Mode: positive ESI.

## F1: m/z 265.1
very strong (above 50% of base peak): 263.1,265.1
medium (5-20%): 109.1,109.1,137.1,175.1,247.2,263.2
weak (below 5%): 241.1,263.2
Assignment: Tentative composition C15H21O4+. This scan alone may not settle the call. RT 3.1 min.

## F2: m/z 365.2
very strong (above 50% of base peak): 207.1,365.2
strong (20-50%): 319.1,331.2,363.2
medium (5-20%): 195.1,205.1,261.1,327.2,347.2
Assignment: C18H30NaO6+; most likely C18H30O6 as [M+Na]+. No structure assigned. This scan alone may not settle the call. Estimated probability 0.82. RT 3.3 min.

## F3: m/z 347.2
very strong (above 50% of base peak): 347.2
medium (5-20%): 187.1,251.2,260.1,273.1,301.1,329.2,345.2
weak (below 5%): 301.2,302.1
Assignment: Tentative composition C20H27O5+. This scan alone may not settle the call. RT 3.4 min.

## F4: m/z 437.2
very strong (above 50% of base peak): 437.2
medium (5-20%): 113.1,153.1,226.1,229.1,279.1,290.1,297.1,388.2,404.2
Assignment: Tentative composition C24H30NaO6+. This ion alone may not settle the call. RT 3.7 min.

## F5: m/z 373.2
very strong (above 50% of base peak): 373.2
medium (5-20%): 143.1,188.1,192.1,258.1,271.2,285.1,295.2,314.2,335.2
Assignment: Tentative composition C20H30NaO5+. This scan alone may not settle the call. RT 3.8 min.

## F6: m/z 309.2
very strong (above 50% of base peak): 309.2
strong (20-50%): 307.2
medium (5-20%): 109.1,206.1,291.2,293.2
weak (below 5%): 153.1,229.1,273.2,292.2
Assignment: Tentative composition C18H29O4+. RT 3.9 min.

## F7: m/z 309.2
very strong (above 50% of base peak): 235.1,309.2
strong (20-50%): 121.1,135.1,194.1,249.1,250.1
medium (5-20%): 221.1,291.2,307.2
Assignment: Tentative composition C16H30NaO4+. This scan alone may not settle the call. RT 4.6 min.

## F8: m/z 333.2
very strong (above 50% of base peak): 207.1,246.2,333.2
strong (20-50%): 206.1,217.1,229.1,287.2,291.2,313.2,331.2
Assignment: C18H30NaO4+; most likely C18H30O4 as [M+Na]+. No structure assigned. This scan alone may not settle the call. Estimated probability 0.74. RT 4.9 min.

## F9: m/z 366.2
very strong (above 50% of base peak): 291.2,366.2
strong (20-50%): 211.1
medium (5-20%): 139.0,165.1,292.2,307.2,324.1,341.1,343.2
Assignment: Tentative composition C22H33NNaO2+. This ion alone may not settle the call. Estimated probability 0.66. RT 4.9 min.

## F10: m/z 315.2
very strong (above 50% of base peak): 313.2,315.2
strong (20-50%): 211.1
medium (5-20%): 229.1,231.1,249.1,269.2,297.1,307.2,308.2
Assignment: Ion formula C18H28NaO3+; adduct and structure open. This ion alone may not settle the call. RT 5.0 min.

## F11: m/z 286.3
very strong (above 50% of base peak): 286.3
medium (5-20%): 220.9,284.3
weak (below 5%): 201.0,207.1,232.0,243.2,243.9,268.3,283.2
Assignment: Tentative composition C18H40NO+. This scan alone may not settle the call. RT 7.9 min.

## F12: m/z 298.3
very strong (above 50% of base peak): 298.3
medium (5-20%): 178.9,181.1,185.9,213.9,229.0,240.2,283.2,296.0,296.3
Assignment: Tentative composition C19H40NO+. RT 8.7 min.

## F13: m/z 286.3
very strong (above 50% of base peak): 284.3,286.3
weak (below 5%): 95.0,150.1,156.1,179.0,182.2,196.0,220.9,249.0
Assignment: Ion formula C18H40NO+; adduct and structure open. This scan alone may not settle the call. RT 8.9 min.

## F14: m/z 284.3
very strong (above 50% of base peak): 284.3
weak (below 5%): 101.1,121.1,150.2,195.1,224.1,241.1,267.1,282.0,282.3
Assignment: Tentative composition C18H38NO+. This scan alone may not settle the call. RT 8.9 min.

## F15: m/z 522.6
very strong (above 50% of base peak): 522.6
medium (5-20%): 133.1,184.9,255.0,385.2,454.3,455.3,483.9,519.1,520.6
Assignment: Tentative composition C36H76N+. This scan alone may not settle the call. RT 9.4 min.

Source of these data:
Sample origin: Cyanobacteria
Mass spectrometer: maXis
Preparation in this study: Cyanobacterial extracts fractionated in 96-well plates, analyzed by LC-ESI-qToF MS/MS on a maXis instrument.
Method: LC-ESI-qToF MS/MS, maXis
Title: Cyanobacteria
